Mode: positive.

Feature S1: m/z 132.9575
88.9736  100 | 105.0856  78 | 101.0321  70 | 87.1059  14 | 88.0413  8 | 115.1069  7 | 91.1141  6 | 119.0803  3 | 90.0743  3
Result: Likely inorganic or metal-containing ion. This scan alone may not settle the call. RT 10.4 min.

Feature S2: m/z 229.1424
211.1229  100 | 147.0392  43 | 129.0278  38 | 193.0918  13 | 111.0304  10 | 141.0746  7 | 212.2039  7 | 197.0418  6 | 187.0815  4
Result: Best ion formula, uncertain: C12H21O4+. This scan alone may not settle the call. Some main peaks are unassigned, so the spectrum may be mixed. RT 10.4 min.

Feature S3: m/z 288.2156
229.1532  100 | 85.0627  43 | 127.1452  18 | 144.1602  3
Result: Best ion formula, uncertain: C15H30NO4+. This scan alone may not settle the call. Some main peaks are unassigned, so the spectrum may be mixed. RT 10.4 min.

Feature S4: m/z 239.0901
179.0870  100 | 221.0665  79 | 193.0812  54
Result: Best ion formula, uncertain: C12H15O5+. This scan alone may not settle the call. Some main peaks are unassigned, so the spectrum may be mixed. RT 10.4 min.

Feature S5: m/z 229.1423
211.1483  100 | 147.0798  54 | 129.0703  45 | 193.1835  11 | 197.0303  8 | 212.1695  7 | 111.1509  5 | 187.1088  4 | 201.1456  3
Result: Best ion formula, uncertain: C12H21O4+. This scan alone may not settle the call. Some main peaks are unassigned, so the spectrum may be mixed. RT 10.4 min.

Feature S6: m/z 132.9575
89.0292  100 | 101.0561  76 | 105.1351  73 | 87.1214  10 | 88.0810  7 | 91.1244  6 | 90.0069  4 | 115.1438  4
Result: Likely inorganic or metal-containing ion. This scan alone may not settle the call. RT 10.4 min.

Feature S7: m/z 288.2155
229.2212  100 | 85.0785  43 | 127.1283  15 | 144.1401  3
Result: Best ion formula, uncertain: C15H30NO4+. This scan alone may not settle the call. Some main peaks are unassigned, so the spectrum may be mixed. RT 10.4 min.

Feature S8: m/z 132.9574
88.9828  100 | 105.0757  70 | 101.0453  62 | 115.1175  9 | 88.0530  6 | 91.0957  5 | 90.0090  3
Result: Likely inorganic or metal-containing ion. This scan alone may not settle the call. RT 10.4 min.

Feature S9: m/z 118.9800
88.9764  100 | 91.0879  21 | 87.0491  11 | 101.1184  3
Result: Likely inorganic or metal-containing ion. This scan alone may not settle the call. RT 10.4 min.

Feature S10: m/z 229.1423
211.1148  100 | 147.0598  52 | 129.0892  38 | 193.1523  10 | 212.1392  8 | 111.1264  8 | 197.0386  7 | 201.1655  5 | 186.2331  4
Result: The ion is C12H21O4+. This scan alone may not settle the call. Some main peaks are unassigned, so the spectrum may be mixed. RT 10.4 min.

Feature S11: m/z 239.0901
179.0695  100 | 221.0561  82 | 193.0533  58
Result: Best ion formula, uncertain: C12H15O5+. This scan alone may not settle the call. Some main peaks are unassigned, so the spectrum may be mixed. RT 10.4 min.

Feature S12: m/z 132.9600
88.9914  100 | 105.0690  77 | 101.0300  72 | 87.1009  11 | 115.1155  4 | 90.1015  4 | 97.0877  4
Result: Likely inorganic or metal-containing ion. This scan alone may not settle the call. RT 10.4 min.

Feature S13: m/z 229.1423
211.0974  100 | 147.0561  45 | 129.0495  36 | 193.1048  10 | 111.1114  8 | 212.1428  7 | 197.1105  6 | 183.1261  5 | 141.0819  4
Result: The ion is C12H21O4+. This scan alone may not settle the call. Some main peaks are unassigned, so the spectrum may be mixed. RT 10.4 min.

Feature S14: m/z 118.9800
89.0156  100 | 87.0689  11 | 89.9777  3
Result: Likely inorganic or metal-containing ion. This scan alone may not settle the call. RT 10.4 min.

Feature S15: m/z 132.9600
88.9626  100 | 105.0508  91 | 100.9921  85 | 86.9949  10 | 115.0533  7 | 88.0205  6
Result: Likely inorganic or metal-containing ion. This scan alone may not settle the call. RT 10.4 min.

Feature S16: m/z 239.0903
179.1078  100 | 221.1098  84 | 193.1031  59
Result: Best ion formula, uncertain: C12H15O5+. This scan alone may not settle the call. Some main peaks are unassigned, so the spectrum may be mixed. RT 10.4 min.

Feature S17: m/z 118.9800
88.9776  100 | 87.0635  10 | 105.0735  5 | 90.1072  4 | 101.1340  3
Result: Likely inorganic or metal-containing ion. This scan alone may not settle the call. RT 10.4 min.

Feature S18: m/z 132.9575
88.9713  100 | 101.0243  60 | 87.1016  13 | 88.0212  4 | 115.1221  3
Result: Likely inorganic or metal-containing ion. This scan alone may not settle the call. RT 10.5 min.

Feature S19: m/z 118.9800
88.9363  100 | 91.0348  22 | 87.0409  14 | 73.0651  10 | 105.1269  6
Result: Likely inorganic or metal-containing ion. RT 10.5 min.

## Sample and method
Organism or sample type: Homo sapiens
Instrument: LTQ Orbitrap Velos (Thermo Scientific)
Material: maternal plasma
Data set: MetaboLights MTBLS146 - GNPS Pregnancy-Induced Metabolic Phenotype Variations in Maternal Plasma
